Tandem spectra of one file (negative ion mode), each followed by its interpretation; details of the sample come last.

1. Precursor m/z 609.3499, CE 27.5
59.0139 [73] [C2H3O2-]
71.0138 [19] [C3H3O2-]
85.0296 [25] [C4H5O2-]
93.0348 [25] [C6H5O-]
96.9601 [19]
173.0459 [23] [C7H9O5-]
191.0564 [84] [C7H11O6-]
361.2961 [14] [C20H41O5-]
505.3394 [100] [C26H49O9-]
523.3508 [20] [C26H51O10-]
-> Ion formula probably C29H53O13-. This spectrum alone may not be enough to confirm it.

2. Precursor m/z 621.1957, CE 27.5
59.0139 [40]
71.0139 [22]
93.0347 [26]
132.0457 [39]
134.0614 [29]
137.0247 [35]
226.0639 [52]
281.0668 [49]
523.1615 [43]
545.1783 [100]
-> Low-mass fragments fit 93.0347 C6H5O-, 71.0139 C3H3O2-, 59.0139 C2H3O2-.

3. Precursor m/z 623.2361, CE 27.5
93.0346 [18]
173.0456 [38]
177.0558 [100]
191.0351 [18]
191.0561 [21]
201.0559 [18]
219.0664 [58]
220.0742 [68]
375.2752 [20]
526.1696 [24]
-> Low-mass fragments fit 93.0346 C6H5O-.

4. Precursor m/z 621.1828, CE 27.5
96.9602 [15]
98.9561 [7]
125.0248 [5] [C6H5O3-]
133.0296 [4]
255.0294 [5]
269.0457 [13] [C15H9O5-]
270.0536 [5]
298.0484 [31] [C16H10O6-•]
313.0720 [100] [C17H13O6-]
314.0759 [6]
-> [M-H]- of C29H34O15; a weak lead is COc1cc(O)c2c(=O)c(OC)c(-c3ccc(OC4OC(COC5OC(C)C(O)C(O)C5O)C(O)C(O)C4O)cc3)oc2c1 or something close to it.

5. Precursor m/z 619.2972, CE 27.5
59.0139 [31] [C2H3O2-]
71.0140 [11] [C3H3O2-]
85.0296 [11] [C4H5O2-]
93.0348 [14] [C6H5O-]
96.9604 [17]
171.1023 [12] [C9H15O3-]
173.0458 [14] [C7H9O5-]
191.0564 [41] [C7H11O6-]
371.2440 [100] [C20H35O6-]
575.3071 [47] [C28H47O12-]
-> C29H47O14-; most likely C29H48O14 as [M-H]-. No structure assigned.

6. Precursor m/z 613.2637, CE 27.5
71.0141 [35] [C3H3O2-]
171.1028 [80] [C9H15O3-]
191.0561 [67] [C7H11O6-]
197.1188 [100] [C11H17O3-]
199.0968 [74]
207.1030 [69] [C12H15O3-]
209.1184 [54] [C12H17O3-]
223.1339 [41] [C13H19O3-]
225.1137 [40] [C12H17O4-]
253.0929 [43] [C9H17O8-]
-> Ion formula probably C27H46ClO13-.

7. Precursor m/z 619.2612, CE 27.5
59.0139 [52] [C2H3O2-]
71.0139 [25] [C3H3O2-]
73.0296 [17] [C3H5O2-]
89.0245 [21] [C3H5O3-]
96.9601 [10]
101.0247 [21] [C4H5O3-]
113.0246 [12] [C5H5O3-]
119.0352 [9] [C4H7O4-]
251.1080 [100] [C17H15O2-]
252.1120 [8]
-> Ion formula probably C28H43O15-.

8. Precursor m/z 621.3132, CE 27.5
59.0138 [7] [C2H3O2-]
97.0660 [6] [C6H9O-]
199.1342 [30] [C11H19O3-]
239.1659 [6] [C14H23O3-]
255.0292 [7]
373.2596 [100] [C20H37O6-]
374.2633 [9]
381.0979 [12]
399.1098 [6]
577.3225 [7] [C28H49O12-]
-> Ion formula probably C29H49O14-.

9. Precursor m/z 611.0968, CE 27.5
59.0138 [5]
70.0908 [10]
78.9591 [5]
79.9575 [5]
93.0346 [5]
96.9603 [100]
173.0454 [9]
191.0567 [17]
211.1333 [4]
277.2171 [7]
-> Likely inorganic or metal-containing ion.

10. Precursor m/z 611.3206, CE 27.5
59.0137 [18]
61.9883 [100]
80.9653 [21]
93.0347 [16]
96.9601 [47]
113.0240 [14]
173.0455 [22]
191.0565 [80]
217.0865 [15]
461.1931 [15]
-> Low-mass fragments fit 93.0347 C6H5O-, 59.0137 C2H3O2-.

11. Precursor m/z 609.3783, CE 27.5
59.0139 [33] [C2H3O2-]
171.1033 [7] [C9H15O3-]
181.0871 [8] [C10H13O3-]
199.0977 [18] [C10H15O4-]
199.1342 [7] [C11H19O3-]
201.1126 [11]
207.1031 [11] [C12H15O3-]
225.1136 [17] [C12H17O4-]
255.2330 [100] [C16H31O2-]
284.3115 [5]
-> Ion formula probably C30H58O10P-.

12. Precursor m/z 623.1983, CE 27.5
59.0139 [43] [C2H3O2-]
71.0139 [21] [C3H3O2-]
93.0347 [26] [C6H5O-]
149.0241 [25] [C8H5O3-]
150.0325 [45] [C8H6O3-•]
165.0561 [39] [C9H9O3-]
173.0453 [56] [C7H9O5-]
191.0562 [100] [C7H11O6-]
195.0661 [27] [C10H11O4-]
327.1246 [56] [C19H19O5-]
-> C29H35O15-; most likely C29H36O15 as [M-H]-. No structure assigned.

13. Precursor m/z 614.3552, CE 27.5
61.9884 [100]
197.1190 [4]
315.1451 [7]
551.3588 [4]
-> Candidate ion formulas, none certain: C31H52NO11- (score 0.87, explains 100%).

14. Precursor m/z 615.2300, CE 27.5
59.0139 [25] [C2H3O2-]
71.0139 [14] [C3H3O2-]
73.0296 [13] [C3H5O2-]
96.9602 [18]
113.9960 [46] [C4H2O4-•]
115.0039 [17] [C4H3O4-]
156.0066 [49] [C6H4O5-•]
174.0171 [100] [C6H6O6-•]
191.0564 [13] [C7H11O6-]
269.0457 [14] [C15H9O5-]
-> Ion formula probably C28H39O15-.

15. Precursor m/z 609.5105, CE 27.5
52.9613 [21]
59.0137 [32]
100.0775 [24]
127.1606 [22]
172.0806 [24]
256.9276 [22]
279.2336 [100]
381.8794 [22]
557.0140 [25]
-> Ion formula probably C37H69O6-.

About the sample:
Species named by the depositors: Juncus setchuensis
Mass spectrometer: Q Exactive
Title: Reference metabolome of Juncus setchuensis, several tissues, redundant spectra removed
